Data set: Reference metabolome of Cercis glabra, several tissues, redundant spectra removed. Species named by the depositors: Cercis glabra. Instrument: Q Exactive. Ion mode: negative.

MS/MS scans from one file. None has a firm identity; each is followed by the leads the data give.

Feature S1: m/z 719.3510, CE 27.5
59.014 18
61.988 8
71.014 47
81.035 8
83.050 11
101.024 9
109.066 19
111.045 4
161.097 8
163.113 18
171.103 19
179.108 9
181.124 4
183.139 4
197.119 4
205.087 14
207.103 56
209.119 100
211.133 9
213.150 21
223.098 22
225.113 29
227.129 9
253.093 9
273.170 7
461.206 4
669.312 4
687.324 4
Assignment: Candidate ion formulas, none certain: C34H55O16- (97% of fragment height). Assuming C34H55O16-: fragments: 669.312 C33H49O14-, 273.170 C14H25O5-, 253.093 C9H17O8-, 227.129 C12H19O4-, 225.113 C12H17O4-, 223.098 C12H15O4-, 213.150 C12H21O3-, 211.133 C12H19O3-, 209.119 C12H17O3-, 207.103 C12H15O3-, 205.087 C12H13O3-, 183.139 C11H19O2-, 179.108 C11H15O2-, 171.103 C9H15O3-, 163.113 C11H15O-, 161.097 C11H13O-, 111.045 C6H7O2-, 109.066 C7H9O-, 101.024 C4H5O3-, 83.050 C5H7O-, 81.035 C5H5O-, 71.014 C3H3O2-, 59.014 C2H3O2-. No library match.

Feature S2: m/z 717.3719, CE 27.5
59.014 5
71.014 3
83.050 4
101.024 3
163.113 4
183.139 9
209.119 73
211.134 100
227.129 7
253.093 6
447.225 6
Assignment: Candidate ion formulas, none certain: C35H57O15- (98% of fragment height). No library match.

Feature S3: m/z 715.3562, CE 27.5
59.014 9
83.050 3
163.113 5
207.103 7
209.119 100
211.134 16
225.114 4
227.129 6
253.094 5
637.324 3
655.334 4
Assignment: Low-mass fragments fit 163.113 C11H15O-, 59.014 C2H3O2-. Candidate ion formulas, none certain: C35H55O15- (100% of fragment height). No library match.

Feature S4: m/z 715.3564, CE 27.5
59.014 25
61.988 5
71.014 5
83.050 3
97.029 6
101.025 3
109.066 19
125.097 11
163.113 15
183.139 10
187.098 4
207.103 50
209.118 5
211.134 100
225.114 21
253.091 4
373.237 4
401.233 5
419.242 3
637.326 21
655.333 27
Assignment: Low-mass fragments fit 125.097 C8H13O-, 109.066 C7H9O-, 97.029 C5H5O2-, 59.014 C2H3O2-. Formula: undetermined. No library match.

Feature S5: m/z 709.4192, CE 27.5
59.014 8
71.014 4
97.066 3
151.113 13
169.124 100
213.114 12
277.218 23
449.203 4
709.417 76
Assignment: Low-mass fragments fit 169.124 C10H17O2-, 151.113 C10H15O-, 59.014 C2H3O2-. Formula: undetermined. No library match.

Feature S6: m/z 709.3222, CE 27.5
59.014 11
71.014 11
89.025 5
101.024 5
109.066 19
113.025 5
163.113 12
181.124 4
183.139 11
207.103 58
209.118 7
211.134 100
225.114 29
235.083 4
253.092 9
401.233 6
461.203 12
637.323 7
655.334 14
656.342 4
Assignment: A weak lead: MGDG 24:4;O4, C33H54O14, [M+Cl]-. (p = 0.51).
Fragment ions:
- 59.014: C2H3O2-
- 71.014: C3H3O2-
- 89.025: C3H5O3-
- 101.024: C4H5O3-
- 109.066: C7H9O-
- 113.025: C5H5O3-
- 163.113: C11H15O-
- 183.139: C11H19O2-
- 207.103: C12H15O3-
- 209.118: C12H17O3-
- 211.134: C12H19O3-
- 225.114: C12H17O4-
- 235.083: C9H15O7-
- 253.092: C9H17O8-
- 401.233: C18H38ClO7-
- 461.203: C21H33O11-
- 655.334: C33H51O13-

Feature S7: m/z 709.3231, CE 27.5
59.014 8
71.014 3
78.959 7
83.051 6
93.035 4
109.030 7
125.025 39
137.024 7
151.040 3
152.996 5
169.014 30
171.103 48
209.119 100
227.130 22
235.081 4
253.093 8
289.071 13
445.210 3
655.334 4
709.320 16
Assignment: Low-mass fragments fit 171.103 C9H15O3-, 125.025 C6H5O3-, 109.030 C6H5O2-, 83.051 C5H7O-, 59.014 C2H3O2-. Formula: undetermined. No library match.

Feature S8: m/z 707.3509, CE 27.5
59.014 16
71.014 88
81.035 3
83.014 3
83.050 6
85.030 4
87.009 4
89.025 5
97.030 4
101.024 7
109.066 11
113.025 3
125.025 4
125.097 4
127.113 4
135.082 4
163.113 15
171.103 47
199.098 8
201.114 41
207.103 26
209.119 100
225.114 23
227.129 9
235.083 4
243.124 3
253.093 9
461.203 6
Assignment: C33H55O16-; most likely C33H56O16 as [M-H]-. No structure assigned. (p = 0.85).
Fragment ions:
- 59.014: C2H3O2-
- 71.014: C3H3O2-
- 83.050: C5H7O-
- 85.030: C4H5O2-
- 89.025: C3H5O3-
- 97.030: C5H5O2-
- 101.024: C4H5O3-
- 109.066: C7H9O-
- 125.097: C8H13O-
- 127.113: C8H15O-
- 135.082: C9H11O-
- 163.113: C11H15O-
- 171.103: C9H15O3-
- 199.098: C10H15O4-
- 201.114: C10H17O4-
- 207.103: C12H15O3-
- 209.119: C12H17O3-
- 225.114: C12H17O4-
- 227.129: C12H19O4-
- 253.093: C9H17O8-
- 461.203: C21H33O11-

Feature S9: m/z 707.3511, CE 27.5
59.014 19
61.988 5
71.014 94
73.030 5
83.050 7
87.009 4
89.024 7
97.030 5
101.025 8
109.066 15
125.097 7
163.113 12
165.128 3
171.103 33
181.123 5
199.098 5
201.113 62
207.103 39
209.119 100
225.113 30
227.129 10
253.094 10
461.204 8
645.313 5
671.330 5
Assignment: C33H55O16-; most likely C33H56O16 as [M-H]-. No structure assigned. (p = 0.85).
Fragment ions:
- 59.014: C2H3O2-
- 71.014: C3H3O2-
- 73.030: C3H5O2-
- 83.050: C5H7O-
- 87.009: C3H3O3-
- 89.024: C3H5O3-
- 97.030: C5H5O2-
- 101.025: C4H5O3-
- 109.066: C7H9O-
- 125.097: C8H13O-
- 163.113: C11H15O-
- 171.103: C9H15O3-
- 181.123: C11H17O2-
- 199.098: C10H15O4-
- 201.113: C10H17O4-
- 207.103: C12H15O3-
- 209.119: C12H17O3-
- 225.113: C12H17O4-
- 227.129: C12H19O4-
- 253.094: C9H17O8-
- 461.204: C21H33O11-
- 645.313: C31H49O14-
- 671.330: C33H51O14-

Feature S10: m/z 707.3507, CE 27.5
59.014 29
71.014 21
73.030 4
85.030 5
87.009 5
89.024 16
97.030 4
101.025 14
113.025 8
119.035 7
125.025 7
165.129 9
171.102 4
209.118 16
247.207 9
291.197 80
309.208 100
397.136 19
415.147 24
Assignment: Best ion formula, uncertain: C33H55O16-. (p = 0.68).
Fragment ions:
- 59.014: C2H3O2-
- 71.014: C3H3O2-
- 73.030: C3H5O2-
- 85.030: C4H5O2-
- 87.009: C3H3O3-
- 89.024: C3H5O3-
- 97.030: C5H5O2-
- 101.025: C4H5O3-
- 113.025: C5H5O3-
- 119.035: C4H7O4-
- 125.025: C6H5O3-
- 165.129: C11H17O-
- 209.118: C12H17O3-
- 247.207: C17H27O-
- 291.197: C18H27O3-
- 309.208: C18H29O4-
- 397.136: C15H25O12-
- 415.147: C15H27O13-

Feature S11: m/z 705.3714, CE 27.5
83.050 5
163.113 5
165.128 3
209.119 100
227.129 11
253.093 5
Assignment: Best ion formula, uncertain: C34H57O15-. (p = 0.51).
Fragment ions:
- 83.050: C5H7O-
- 163.113: C11H15O-
- 209.119: C12H17O3-
- 227.129: C12H19O4-
- 253.093: C9H17O8-

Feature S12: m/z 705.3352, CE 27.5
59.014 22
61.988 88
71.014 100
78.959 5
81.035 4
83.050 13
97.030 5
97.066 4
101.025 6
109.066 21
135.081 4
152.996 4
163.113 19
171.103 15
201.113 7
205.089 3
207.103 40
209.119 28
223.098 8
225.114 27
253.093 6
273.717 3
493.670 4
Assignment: Low-mass fragments fit 163.113 C11H15O-, 109.066 C7H9O-, 101.025 C4H5O3-, 97.030 C5H5O2-, 83.050 C5H7O-, 71.014 C3H3O2-, 59.014 C2H3O2-. Formula: undetermined. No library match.

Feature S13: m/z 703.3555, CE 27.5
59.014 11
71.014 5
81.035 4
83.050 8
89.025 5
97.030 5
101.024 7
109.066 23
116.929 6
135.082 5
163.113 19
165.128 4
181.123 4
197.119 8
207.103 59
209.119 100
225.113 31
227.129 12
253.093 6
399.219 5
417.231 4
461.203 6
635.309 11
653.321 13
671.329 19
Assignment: Best ion formula, uncertain: C34H55O15-. (p = 0.63).
Fragment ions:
- 59.014: C2H3O2-
- 71.014: C3H3O2-
- 83.050: C5H7O-
- 89.025: C3H5O3-
- 97.030: C5H5O2-
- 101.024: C4H5O3-
- 109.066: C7H9O-
- 135.082: C9H11O-
- 163.113: C11H15O-
- 197.119: C11H17O3-
- 207.103: C12H15O3-
- 209.119: C12H17O3-
- 225.113: C12H17O4-
- 227.129: C12H19O4-
- 253.093: C9H17O8-
- 461.203: C21H33O11-
- 635.309: C33H47O12-
- 653.321: C33H49O13-
- 671.329: C33H51O14-

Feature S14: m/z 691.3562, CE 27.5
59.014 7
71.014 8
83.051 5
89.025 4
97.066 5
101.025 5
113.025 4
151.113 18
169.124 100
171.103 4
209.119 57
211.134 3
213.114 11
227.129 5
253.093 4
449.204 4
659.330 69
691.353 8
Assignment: A weak lead: MGDG 24:3;O5, C33H56O15, [M-H]-. (p = 0.56).
Fragment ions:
- 59.014: C2H3O2-
- 71.014: C3H3O2-
- 83.051: C5H7O-
- 89.025: C3H5O3-
- 97.066: C6H9O-
- 101.025: C4H5O3-
- 113.025: C5H5O3-
- 151.113: C10H15O-
- 169.124: C10H17O2-
- 209.119: C12H17O3-
- 213.114: C11H17O4-
- 227.129: C12H19O4-
- 659.330: C32H51O14-
- 691.353: precursor

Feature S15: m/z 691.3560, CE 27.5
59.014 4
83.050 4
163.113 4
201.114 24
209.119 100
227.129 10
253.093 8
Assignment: Best ion formula, uncertain: C33H55O15-. (p = 0.51).
Fragment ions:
- 83.050: C5H7O-
- 201.114: C10H17O4-
- 209.119: C12H17O3-
- 227.129: C12H19O4-
- 253.093: C9H17O8-

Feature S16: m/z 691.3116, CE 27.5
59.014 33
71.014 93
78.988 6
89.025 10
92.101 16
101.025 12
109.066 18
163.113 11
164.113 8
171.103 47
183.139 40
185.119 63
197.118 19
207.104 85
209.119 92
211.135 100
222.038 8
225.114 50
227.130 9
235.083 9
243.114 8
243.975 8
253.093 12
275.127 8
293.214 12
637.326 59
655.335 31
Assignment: Losses from the precursor: HCl to 655.335. Low-mass fragments fit 171.103 C9H15O3-, 163.113 C11H15O-, 109.066 C7H9O-, 101.025 C4H5O3-, 89.025 C3H5O3-, 71.014 C3H3O2-, 59.014 C2H3O2-. Formula: undetermined. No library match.

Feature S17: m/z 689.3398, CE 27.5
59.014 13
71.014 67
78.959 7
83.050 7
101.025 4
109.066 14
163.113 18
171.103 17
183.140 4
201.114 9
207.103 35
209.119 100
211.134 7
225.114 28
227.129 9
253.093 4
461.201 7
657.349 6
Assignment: Best ion formula, uncertain: C33H53O15-. (p = 0.81).
Fragment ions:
- 59.014: C2H3O2-
- 71.014: C3H3O2-
- 83.050: C5H7O-
- 109.066: C7H9O-
- 163.113: C11H15O-
- 171.103: C9H15O3-
- 201.114: C10H17O4-
- 207.103: C12H15O3-
- 209.119: C12H17O3-
- 211.134: C12H19O3-
- 225.114: C12H17O4-
- 227.129: C12H19O4-
- 461.201: C21H33O11-

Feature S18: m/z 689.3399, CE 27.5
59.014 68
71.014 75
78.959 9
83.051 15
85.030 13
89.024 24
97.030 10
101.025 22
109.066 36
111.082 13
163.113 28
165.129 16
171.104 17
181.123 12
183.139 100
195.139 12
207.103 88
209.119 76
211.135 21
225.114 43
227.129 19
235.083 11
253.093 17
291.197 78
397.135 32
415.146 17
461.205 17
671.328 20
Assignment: Candidate ion formulas, none certain: C33H53O15- (97% of fragment height). Assuming C33H53O15-: fragment formulas: 671.328 C33H51O14-, 461.205 C21H33O11-, 415.146 C15H27O13-, 397.135 C15H25O12-, 291.197 C18H27O3-, 253.093 C9H17O8-, 235.083 C9H15O7-, 227.129 C12H19O4-, 225.114 C12H17O4-, 211.135 C12H19O3-, 209.119 C12H17O3-, 207.103 C12H15O3-, 195.139 C12H19O2-, 183.139 C11H19O2-, 181.123 C11H17O2-, 171.104 C9H15O3-, 165.129 C11H17O-, 163.113 C11H15O-, 111.082 C7H11O-, 109.066 C7H9O-, 101.025 C4H5O3-, 97.030 C5H5O2-, 89.024 C3H5O3-, 85.030 C4H5O2-, 83.051 C5H7O-, 71.014 C3H3O2-, 59.014 C2H3O2-. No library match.

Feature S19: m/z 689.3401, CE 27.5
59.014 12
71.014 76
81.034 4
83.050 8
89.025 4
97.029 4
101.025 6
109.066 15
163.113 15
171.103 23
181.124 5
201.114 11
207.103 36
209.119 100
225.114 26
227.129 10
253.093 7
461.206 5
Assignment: Best ion formula, uncertain: C33H53O15-. (p = 0.81).
Fragment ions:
- 59.014: C2H3O2-
- 71.014: C3H3O2-
- 83.050: C5H7O-
- 101.025: C4H5O3-
- 109.066: C7H9O-
- 163.113: C11H15O-
- 171.103: C9H15O3-
- 181.124: C11H17O2-
- 201.114: C10H17O4-
- 207.103: C12H15O3-
- 209.119: C12H17O3-
- 225.114: C12H17O4-
- 227.129: C12H19O4-
- 253.093: C9H17O8-
